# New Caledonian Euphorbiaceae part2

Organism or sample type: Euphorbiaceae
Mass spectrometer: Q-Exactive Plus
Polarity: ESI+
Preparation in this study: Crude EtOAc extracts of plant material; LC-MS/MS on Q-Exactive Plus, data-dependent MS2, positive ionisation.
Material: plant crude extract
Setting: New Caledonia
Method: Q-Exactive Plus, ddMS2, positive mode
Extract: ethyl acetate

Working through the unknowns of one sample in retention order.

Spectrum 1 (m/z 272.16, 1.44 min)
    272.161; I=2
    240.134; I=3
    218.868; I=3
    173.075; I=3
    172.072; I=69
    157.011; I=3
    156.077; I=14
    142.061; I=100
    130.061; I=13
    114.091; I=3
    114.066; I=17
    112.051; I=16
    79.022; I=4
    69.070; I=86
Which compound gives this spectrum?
Small ions: 172.072 C6H10N3O3+, 156.077 C6H10N3O2+, 142.061 C5H8N3O2+, 114.066 C4H8N3O+, 112.051 C4H6N3O+, 69.070 C5H9+. Formula: undetermined. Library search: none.

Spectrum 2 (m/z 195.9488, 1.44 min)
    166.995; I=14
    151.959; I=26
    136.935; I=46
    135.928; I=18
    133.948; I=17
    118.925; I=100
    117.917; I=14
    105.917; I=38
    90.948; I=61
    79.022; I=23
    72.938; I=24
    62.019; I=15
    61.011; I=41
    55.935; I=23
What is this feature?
Reads as inorganic or metal-containing ion. Confidence 0.80.

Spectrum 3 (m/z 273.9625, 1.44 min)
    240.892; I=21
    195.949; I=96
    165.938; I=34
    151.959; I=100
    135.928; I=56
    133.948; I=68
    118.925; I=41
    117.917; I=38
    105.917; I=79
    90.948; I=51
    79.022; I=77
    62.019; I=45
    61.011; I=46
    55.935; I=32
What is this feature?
Reads as inorganic or metal-containing ion. Confidence 0.80.
